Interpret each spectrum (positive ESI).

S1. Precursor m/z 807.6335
[146.9818, 11%] C2H5NaO4P+
[584.5764, 3%]
[602.5872, 2%]
[624.5681, 100%]
[625.5726, 10%]
[748.5612, 38%] C42H80NNaO6P+ loss of C3H9N
[749.5662, 4%]
[807.6345, 4%] C45H89N2NaO6P+ precursor
Interpretation: A weak lead: SM 40:2;O2, C45H89N2O6P, [M+Na]+. Estimated probability 0.51. Observed at 22.3 min.

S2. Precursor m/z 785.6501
[184.0282, 100%] C8H9O3P+•
[601.5671, 2%]
[602.5718, 1%]
[725.6011, 17%]
[726.5793, 10%] C42H81NO6P+ loss of C3H9N
[767.7063, 18%]
Interpretation: A weak lead: SM 40:2;O2, C45H89N2O6P, [M+H]+. This scan alone may not settle the call. Estimated probability 0.55. Observed at 22.0 min.

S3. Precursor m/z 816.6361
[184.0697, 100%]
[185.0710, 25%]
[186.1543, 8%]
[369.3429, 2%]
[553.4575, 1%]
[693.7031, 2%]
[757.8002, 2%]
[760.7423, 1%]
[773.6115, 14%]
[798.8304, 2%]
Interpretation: Ion formula probably C46H89NO8P+. The selected precursor is its M+2 isotope peak. Observed at 22.4 min.

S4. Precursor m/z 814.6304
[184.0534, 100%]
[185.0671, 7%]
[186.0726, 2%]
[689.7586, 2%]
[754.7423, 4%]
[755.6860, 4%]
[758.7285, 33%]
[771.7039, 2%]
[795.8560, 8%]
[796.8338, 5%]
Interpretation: Ion formula probably C46H89NO8P+. This scan alone may not settle the call. Observed at 22.6 min.

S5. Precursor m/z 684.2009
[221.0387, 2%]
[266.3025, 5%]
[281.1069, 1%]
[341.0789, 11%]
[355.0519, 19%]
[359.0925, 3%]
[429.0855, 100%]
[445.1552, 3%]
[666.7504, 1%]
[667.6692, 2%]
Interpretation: Reads as siloxane background ion. This scan alone may not settle the call. Estimated probability 0.93. Observed at 21.8 min.

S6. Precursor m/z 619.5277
[95.0852, 21%] C7H11+
[97.1008, 14%] C7H13+
[109.1009, 16%] C8H13+
[121.1010, 13%] C9H13+
[123.1166, 12%] C9H15+
[135.1167, 14%] C10H15+
[527.4818, 65%] C36H63O2+ loss of C3H8O3
[545.4921, 61%] C36H65O3+ loss of C3H6O2
[601.5183, 46%] C39H69O4+ loss of H2O
[619.5284, 100%] C39H71O5+ precursor
Interpretation: C39H71O5+; most likely C39H70O5 as [M+H]+. No structure assigned. Estimated probability 0.85. Observed at 22.6 min.

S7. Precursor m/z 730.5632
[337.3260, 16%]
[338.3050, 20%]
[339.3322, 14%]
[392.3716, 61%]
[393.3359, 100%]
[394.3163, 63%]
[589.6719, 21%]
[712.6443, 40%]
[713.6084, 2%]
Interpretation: Ion formula probably C41H79NO7P+. The selected precursor is its M+2 isotope peak. Observed at 22.2 min.

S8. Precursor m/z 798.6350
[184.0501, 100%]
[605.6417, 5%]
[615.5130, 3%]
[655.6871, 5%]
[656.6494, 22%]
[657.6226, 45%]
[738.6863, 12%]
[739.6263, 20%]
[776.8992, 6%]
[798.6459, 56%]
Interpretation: Ion formula probably C46H89NO7P+. This scan alone may not settle the call. Estimated probability 0.79. Observed at 22.5 min.

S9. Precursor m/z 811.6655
[184.0443, 100%]
[627.6177, 6%]
[628.6060, 4%]
[751.6279, 47%]
[752.6039, 23%] C45H85O6P+•
[753.6533, 1%]
[793.7310, 24%]
Interpretation: Likely the lipid SM 42:3;O2 (C47H91N2O6P, [M+H]+). This scan alone may not settle the call. Estimated probability 0.88. Observed at 22.2 min.

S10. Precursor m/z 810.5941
[146.9818, 100%] C2H5NaO4P+
[184.0733, 55%]
[467.2532, 6%] C23H41NaO6P+
[605.5503, 44%] C39H73O4+
[606.5543, 14%]
[627.5315, 71%]
[628.5361, 21%]
[751.5237, 23%] C41H77NaO8P+ loss of C3H9N
[752.5291, 8%]
[810.5988, 9%] C44H86NNaO8P+ precursor
Interpretation: Ion formula probably C44H86NNaO8P+. This scan alone may not settle the call. Estimated probability 0.85. Observed at 22.0 min.

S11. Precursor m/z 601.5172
[95.0852, 28%] C7H11+
[97.1009, 10%] C7H13+
[109.1010, 20%] C8H13+
[121.1011, 16%] C9H13+
[123.1167, 13%] C9H15+
[135.1167, 16%] C10H15+
[263.2368, 16%] C18H31O+
[265.2523, 11%] C18H33O+
[545.4927, 14%] C36H65O3+ loss of C3H4O
[601.5186, 100%] C39H69O4+ precursor
Interpretation: Ion formula probably C39H69O4+. Estimated probability 0.85. Observed at 22.5 min.

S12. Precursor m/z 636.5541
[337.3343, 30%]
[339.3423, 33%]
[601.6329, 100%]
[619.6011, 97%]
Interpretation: Ion formula probably C39H74NO5+. This scan alone may not settle the call. Some main peaks are unassigned, so the spectrum may be mixed. Observed at 22.5 min.

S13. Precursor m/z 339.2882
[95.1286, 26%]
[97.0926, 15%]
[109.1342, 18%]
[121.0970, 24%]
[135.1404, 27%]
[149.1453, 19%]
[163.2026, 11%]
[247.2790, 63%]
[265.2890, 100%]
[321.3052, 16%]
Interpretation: Ion formula probably C21H39O3+. Observed at 22.6 min.

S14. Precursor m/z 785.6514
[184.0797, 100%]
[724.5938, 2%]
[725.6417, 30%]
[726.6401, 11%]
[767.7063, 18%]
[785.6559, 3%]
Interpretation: Ion formula probably C45H90N2O6P+. Observed at 22.6 min.

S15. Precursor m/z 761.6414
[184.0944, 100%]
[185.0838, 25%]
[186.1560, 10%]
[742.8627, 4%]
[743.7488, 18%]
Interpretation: Ion formula probably C43H88N2O6P+. The selected precursor is its M+2 isotope peak. Observed at 22.1 min.

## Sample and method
Source: Homo sapiens
Instrument: LTQ Velos ETD
Method: LC-MS/MS lipidomics positive mode
Clinical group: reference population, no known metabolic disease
Material: blood plasma
Title: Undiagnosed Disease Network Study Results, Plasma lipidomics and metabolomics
